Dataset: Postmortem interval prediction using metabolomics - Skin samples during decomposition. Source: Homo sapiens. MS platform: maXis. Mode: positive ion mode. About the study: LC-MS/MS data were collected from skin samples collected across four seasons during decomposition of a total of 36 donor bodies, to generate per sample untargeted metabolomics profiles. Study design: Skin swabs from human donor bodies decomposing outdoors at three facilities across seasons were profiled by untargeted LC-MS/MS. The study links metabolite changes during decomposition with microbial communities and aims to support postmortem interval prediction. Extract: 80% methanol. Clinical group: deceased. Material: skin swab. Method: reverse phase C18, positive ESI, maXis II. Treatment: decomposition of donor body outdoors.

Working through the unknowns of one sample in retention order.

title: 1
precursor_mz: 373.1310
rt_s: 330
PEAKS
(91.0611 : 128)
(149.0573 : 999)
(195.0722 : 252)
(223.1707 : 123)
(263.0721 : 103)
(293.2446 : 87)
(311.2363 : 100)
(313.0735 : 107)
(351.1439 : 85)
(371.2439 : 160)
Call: No confident match or formula.

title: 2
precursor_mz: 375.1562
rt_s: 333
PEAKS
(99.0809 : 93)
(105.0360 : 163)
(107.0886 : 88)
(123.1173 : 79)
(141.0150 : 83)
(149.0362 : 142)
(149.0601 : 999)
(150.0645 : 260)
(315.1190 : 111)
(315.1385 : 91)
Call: Small ions: 123.1173 C9H15+.

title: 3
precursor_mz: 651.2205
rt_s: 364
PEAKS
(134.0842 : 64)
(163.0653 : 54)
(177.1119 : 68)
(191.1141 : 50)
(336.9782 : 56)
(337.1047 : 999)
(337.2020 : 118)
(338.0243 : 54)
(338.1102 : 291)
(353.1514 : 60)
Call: The ion is C36H36NaO10+. A better scan would help confirm this.

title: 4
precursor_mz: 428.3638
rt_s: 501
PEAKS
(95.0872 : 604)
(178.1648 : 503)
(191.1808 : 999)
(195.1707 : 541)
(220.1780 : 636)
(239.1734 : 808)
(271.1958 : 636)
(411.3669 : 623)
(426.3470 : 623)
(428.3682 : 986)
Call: Small ions: 95.0872 C7H11+.

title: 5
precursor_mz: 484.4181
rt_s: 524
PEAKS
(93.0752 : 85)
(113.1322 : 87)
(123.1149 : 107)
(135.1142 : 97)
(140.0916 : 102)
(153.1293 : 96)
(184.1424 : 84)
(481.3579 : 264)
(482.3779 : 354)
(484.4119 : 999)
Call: Best ion formula, uncertain: C32H54NO2+. This ion alone may not settle the call.

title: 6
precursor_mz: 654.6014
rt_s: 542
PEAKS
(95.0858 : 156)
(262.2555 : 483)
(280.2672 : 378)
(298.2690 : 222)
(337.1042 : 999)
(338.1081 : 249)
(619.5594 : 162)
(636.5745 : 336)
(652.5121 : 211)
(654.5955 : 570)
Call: Best ion formula, uncertain: C40H80NO5+.

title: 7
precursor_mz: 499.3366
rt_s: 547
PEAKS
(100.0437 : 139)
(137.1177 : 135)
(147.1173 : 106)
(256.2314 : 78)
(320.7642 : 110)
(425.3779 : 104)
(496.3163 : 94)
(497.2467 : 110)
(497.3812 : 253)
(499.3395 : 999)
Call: Small ions: 147.1173 C11H15+.

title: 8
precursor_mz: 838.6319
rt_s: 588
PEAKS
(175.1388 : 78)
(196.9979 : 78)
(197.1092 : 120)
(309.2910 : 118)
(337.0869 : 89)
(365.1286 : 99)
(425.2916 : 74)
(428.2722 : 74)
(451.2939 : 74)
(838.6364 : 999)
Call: Best ion formula, uncertain: C46H89NNaO10+. This ion alone may not settle the call.
